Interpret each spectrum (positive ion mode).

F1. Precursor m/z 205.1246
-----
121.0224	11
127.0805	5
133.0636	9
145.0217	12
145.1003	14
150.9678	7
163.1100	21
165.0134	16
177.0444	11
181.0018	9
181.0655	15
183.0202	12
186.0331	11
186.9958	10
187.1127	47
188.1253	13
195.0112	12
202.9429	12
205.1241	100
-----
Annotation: Mass differences fit H2O to 187.1127. Eluted at 344 s.

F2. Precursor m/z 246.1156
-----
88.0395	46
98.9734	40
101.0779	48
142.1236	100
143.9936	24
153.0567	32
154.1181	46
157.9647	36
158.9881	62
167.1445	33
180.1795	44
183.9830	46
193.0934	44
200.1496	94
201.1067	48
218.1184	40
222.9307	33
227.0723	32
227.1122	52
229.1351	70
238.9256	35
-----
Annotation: Mass differences fit CO to 218.1184. Low-mass fragments fit 88.0395 C3H6NO2+. Eluted at 362 s.

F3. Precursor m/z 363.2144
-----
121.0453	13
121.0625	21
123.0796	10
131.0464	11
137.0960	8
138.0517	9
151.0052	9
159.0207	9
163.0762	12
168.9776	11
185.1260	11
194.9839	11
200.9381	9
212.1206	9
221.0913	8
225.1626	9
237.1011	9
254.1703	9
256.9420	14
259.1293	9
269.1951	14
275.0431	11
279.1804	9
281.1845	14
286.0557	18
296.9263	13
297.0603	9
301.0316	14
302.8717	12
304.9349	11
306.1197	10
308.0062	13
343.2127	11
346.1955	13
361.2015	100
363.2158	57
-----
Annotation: Ion formula C21H31O5+; adduct and structure open. A better scan would help confirm this. Much of the strong signal is not assigned to this ion. Eluted at 343 s.

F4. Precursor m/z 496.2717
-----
126.0222	10 [C2H8NO3S+]
130.0755	7
156.0794	9 [C11H10N+]
175.1130	7 [C9H19OS+]
199.1254	7
208.0641	7
230.1631	8
231.1767	7 [C13H27OS+]
239.1274	9 [C13H19O4+]
243.1736	8 [C17H23O+]
262.1071	7
308.0865	9
317.2306	8 [C17H33O5+ loss of C9H9NOS]
335.2231	8 [C17H35O4S+ loss of C9H7NO2]
339.0550	9
342.1706	8 [C17H28NO4S+ loss of C9H14O2]
353.2491	21 [C21H37O2S+ loss of C5H5NO4]
354.2476	7
432.2051	7
453.1222	7
459.1672	9
460.2509	7 [C26H38NO4S+ loss of 2 H2O]
462.2766	14
463.2708	10
464.2862	15
465.1923	14
470.7717	7
472.6833	10
476.2062	7
478.2607	100 [C26H40NO5S+ loss of H2O]
479.2687	29
480.2726	15
481.2806	13
493.2344	7
494.1865	10
496.2700	45 [C26H42NO6S+ (precursor)]
-----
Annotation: Best ion formula, uncertain: C26H42NO6S+. Likely class: Steroids and steroid derivatives. Eluted at 357 s.

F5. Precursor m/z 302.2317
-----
85.0271	82 [C4H5O2+]
97.0602	8
128.0700	15 [C6H10NO2+ loss of C10H22O2]
129.0713	6
133.1023	7
143.1154	5
144.0990	13
159.1157	9 [C12H15+ loss of C4H17NO4]
163.9523	7
184.9343	6
188.0932	7
190.0967	9
201.9852	10
216.9799	8
222.0284	6
222.0762	6
241.1064	9
243.1613	9
244.9937	6
258.9890	10
263.1047	9
266.9628	9
267.2577	6
268.2628	8
271.0388	9
283.2551	6
298.1399	6
300.2120	11
302.2296	100 [C16H32NO4+ (precursor)]
-----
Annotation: Best ion formula, uncertain: C16H32NO4+. Eluted at 354 s.

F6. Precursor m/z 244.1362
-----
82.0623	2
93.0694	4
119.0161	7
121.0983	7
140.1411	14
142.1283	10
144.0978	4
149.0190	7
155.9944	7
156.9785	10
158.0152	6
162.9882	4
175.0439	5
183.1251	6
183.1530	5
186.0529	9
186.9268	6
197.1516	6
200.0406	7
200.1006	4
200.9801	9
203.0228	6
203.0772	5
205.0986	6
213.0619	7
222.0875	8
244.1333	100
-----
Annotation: Low-mass fragments fit 140.1411 C9H18N+, 93.0694 C7H9+. Eluted at 347 s.

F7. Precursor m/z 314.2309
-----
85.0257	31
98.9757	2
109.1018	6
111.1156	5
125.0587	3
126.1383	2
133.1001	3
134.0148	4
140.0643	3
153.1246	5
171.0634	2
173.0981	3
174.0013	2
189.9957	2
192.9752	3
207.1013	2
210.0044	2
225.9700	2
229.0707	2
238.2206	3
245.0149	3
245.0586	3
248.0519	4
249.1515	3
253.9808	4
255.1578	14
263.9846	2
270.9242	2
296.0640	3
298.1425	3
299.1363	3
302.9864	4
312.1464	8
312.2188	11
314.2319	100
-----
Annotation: Best ion formula, uncertain: C17H32NO4+. Eluted at 342 s.

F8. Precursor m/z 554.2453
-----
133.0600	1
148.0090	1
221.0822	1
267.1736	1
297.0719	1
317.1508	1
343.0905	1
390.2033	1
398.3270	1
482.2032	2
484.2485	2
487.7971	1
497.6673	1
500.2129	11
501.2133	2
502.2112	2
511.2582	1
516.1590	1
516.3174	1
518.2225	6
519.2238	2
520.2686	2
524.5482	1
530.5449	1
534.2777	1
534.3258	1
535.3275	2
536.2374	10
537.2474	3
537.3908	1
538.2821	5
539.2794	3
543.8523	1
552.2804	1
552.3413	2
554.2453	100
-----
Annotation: Mass differences fit 2 H2O to 518.2225, 3 H2O to 500.2129. Eluted at 357 s.

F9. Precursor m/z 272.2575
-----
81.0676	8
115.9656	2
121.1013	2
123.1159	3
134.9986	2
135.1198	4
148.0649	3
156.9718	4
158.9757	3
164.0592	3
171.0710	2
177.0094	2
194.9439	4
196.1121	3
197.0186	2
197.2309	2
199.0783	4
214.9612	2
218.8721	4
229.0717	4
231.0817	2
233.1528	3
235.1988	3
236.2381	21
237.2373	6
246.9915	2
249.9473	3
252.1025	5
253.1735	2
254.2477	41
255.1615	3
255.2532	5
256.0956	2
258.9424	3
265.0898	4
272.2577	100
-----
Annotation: Ion C16H34NO2+, likely [M+H]+ of C16H33NO2; structure open. Eluted at 338 s.

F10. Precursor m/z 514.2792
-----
95.0866	4
99.0456	4
110.0703	9
126.0212	34 [C2H8NO3S+]
128.0697	4
146.1098	4
155.0911	4
173.1347	4 [C10H21S+]
175.1099	3
181.0979	4
185.1382	4
227.1803	4 [C14H27S+]
241.1319	4
257.1468	4
279.2201	3
325.2423	4
327.2643	4
335.2279	6
336.2361	7 [C16H34NO6+ loss of C10H10OS]
353.2480	16
371.2597	9 [C21H39O3S+ loss of C5H5NO4]
372.2538	5 [C20H38NO3S+ loss of C6H6O4]
391.0248	3
425.0744	4
436.0492	4
454.7776	4
460.2560	11
475.4710	5
478.2574	8 [C26H40NO5S+ loss of 2 H2O]
479.2718	4
480.2790	4
486.2132	3
496.1044	4
496.2726	100 [C26H42NO6S+ loss of H2O]
497.2747	12
498.2719	10
-----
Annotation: Ion C26H44NO7S+, likely [M+H]+ of C26H43NO7S; structure open. Likely class: Steroids and steroid derivatives. Eluted at 336 s.

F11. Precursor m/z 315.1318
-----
77.0024	18
85.0284	52 [C4H5O2+]
95.0852	21 [C7H11+]
123.0774	16
130.0696	15
154.9385	17
158.0979	31
160.9946	19
166.0225	13
166.9435	12
169.0853	18 [C9H13O3+ loss of C8H6N2O]
172.1103	23 [C12H14N+ loss of C5H5NO4]
183.0912	29 [C12H11N2+ loss of C5H8O4]
186.8904	14
197.1260	13
199.9567	14
209.9893	13
210.0878	17
211.0109	14
212.0941	20
213.0949	13
216.1283	16
227.1171	26 [C14H15N2O+ loss of C3H4O3]
228.1186	20
241.1248	12
255.1097	100 [C15H15N2O2+ loss of C2H4O2]
255.1607	16
256.1280	27
270.1109	13 [C16H16NO3+ loss of CH3NO]
271.1418	17 [C16H19N2O2+ loss of CO2]
294.0362	22
297.0852	17
297.1228	80 [C17H17N2O3+ loss of H2O]
298.1176	26
313.1783	32
315.1325	92 [C17H19N2O4+ (precursor)]
-----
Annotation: Best ion formula, uncertain: C17H19N2O4+. Eluted at 360 s.

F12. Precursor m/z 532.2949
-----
126.0220	25 [C2H8NO3S+]
127.0217	8 [C2H7O6+]
135.1147	8 [C10H15+]
147.1141	9
159.1143	9
175.1157	8
197.1288	7
208.0648	13
211.1444	11
213.1257	9 [C15H17O+]
213.1647	10 [C13H25S+]
214.1606	7 [C12H24NS+]
215.1843	7
225.1594	16
253.1988	11
281.2241	8 [C21H29+]
307.2419	17
335.2362	20
353.2449	13 [C24H33O2+ loss of C2H13NO6S]
371.2584	7 [C21H39O3S+ loss of C5H7NO5]
393.2374	10
410.2690	8
411.2536	14 [C23H39O4S+ loss of C3H7NO4]
459.6764	8
460.2537	16
461.2629	7
478.2624	100 [C26H40NO5S+ loss of 3 H2O]
479.2655	17
480.2560	7 [C22H42NO8S+ loss of C4H4]
480.2855	7
481.2624	9
496.2698	53 [C26H42NO6S+ loss of 2 H2O]
497.2739	37
498.2696	12
514.2816	42 [C26H44NO7S+ loss of H2O]
518.2617	11
-----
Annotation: Ion C26H46NO8S+, likely [M+H]+ of C26H45NO8S; structure open. Eluted at 331 s.
Candidates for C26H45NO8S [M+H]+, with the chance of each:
CC(CC(O)C(=O)NCCS(=O)(=O)O)C1CCC2C3C(O)CC4CC(O)CCC4(C)C3CC(O)C12C (0.31)
CC(CC(O)C(=O)NCCS(=O)(=O)O)C1CC(O)C2C3C(O)CC4CC(O)CCC4(C)C3CCC12C (0.03)
other (0.66)

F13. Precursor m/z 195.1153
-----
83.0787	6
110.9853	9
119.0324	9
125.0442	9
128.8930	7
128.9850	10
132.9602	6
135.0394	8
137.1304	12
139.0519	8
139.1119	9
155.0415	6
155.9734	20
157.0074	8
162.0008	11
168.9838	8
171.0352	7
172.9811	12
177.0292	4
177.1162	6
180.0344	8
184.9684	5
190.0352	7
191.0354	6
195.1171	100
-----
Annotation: Mass differences fit C4H8 to 139.0519. Eluted at 338 s.

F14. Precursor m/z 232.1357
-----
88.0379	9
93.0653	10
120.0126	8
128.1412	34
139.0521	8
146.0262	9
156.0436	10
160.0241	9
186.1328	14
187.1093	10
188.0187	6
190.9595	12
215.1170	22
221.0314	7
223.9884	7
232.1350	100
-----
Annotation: Low-mass fragments fit 128.1412 C8H18N+, 88.0379 C3H6NO2+. Eluted at 332 s.

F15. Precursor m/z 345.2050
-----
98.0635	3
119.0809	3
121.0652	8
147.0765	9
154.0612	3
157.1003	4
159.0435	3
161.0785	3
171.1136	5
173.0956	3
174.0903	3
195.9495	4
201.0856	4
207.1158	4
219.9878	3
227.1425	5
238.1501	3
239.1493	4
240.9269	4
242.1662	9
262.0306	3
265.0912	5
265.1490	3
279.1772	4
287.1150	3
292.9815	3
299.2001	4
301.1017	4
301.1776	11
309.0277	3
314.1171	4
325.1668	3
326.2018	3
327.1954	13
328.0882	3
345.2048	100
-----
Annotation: Ion C21H29O4+, likely [M+H]+ of C21H28O4; structure open. Eluted at 348 s.

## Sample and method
Sample origin: Mus musculus
MS platform: Bruker impact HD (Q-TOF)
Study design: Untargeted metabolomics of maternal and fetal samples from mice at embryonic day 15.5 in a maternal immune stimulation (MIA) pregnancy model.
This injection: time: embryonic day 15.5
Dataset: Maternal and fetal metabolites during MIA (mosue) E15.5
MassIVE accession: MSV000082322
